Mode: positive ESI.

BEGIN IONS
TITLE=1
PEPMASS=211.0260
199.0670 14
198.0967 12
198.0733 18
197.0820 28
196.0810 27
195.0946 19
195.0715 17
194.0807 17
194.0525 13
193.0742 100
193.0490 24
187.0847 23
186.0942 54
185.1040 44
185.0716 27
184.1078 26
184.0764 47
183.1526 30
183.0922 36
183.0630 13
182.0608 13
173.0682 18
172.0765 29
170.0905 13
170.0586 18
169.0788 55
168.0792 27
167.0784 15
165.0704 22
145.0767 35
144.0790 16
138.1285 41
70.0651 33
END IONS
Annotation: No formula scored well. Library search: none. It comes off at 3.3 min.

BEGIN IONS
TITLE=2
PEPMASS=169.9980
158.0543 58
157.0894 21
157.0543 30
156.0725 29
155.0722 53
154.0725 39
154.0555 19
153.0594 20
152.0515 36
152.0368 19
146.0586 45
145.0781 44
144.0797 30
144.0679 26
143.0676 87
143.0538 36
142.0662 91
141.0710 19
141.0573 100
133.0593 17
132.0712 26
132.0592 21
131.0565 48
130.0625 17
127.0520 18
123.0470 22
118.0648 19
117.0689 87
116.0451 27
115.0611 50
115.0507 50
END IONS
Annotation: No formula scored well. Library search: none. It comes off at 3.0 min.

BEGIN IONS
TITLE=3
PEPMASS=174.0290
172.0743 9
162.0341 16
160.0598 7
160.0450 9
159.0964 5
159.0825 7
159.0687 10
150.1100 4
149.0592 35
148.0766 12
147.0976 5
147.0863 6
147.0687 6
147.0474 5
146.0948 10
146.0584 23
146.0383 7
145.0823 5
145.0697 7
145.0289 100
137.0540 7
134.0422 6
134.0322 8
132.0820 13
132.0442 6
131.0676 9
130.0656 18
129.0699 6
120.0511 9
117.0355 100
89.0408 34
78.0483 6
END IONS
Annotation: No formula scored well. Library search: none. It comes off at 3.2 min.

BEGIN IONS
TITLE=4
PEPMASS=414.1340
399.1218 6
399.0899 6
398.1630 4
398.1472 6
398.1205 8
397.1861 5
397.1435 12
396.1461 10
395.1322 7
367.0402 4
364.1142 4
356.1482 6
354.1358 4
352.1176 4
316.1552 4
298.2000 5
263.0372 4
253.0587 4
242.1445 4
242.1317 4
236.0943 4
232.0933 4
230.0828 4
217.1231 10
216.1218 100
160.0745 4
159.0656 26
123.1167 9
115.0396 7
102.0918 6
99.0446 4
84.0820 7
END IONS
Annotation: Small ions: 123.1167 C9H15+, 115.0396 C5H7O3+, 102.0918 C5H12NO+. No formula scored well. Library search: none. It comes off at 3.1 min.

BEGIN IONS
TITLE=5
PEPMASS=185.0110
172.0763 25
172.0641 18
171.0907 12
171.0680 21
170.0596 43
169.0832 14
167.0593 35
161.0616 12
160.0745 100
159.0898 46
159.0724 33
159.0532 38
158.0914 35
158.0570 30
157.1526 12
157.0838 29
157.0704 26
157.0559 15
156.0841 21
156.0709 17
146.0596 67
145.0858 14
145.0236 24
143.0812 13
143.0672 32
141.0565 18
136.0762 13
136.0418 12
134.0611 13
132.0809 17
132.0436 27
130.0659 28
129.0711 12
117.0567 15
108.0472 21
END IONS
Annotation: No formula scored well. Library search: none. It comes off at 3.0 min.

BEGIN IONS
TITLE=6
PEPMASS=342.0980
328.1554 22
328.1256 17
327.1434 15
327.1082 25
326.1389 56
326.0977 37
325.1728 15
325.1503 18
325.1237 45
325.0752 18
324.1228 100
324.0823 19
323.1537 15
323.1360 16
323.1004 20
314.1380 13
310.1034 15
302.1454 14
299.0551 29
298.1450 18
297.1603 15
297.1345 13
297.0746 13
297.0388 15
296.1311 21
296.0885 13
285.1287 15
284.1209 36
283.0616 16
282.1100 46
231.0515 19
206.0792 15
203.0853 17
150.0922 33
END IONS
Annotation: Neutral losses: C2H7N to 297.0388. No formula scored well. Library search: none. It comes off at 3.3 min.

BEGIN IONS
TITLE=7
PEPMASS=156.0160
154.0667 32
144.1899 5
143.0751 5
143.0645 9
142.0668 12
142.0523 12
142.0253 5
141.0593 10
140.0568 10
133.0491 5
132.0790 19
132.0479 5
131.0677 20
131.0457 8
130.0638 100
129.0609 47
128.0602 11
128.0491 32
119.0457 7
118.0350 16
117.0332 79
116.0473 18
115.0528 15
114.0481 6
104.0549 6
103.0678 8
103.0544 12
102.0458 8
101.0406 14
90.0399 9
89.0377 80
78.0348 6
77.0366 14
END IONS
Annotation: No formula scored well. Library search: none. It comes off at 3.2 min.

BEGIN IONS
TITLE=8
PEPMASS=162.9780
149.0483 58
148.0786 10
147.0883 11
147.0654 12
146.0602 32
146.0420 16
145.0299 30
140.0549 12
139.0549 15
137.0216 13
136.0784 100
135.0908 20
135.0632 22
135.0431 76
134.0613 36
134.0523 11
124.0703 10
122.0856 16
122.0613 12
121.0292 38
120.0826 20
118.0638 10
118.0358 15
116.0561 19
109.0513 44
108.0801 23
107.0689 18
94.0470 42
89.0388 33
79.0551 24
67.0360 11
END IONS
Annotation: No formula scored well. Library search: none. It comes off at 3.2 min.

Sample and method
Species: Lecanicillium psalliotae
Instrument: Xevo TQ MS
Medium: coffee
Strain: H35
Dataset: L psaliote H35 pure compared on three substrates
Keywords: Hyperparasite fungi
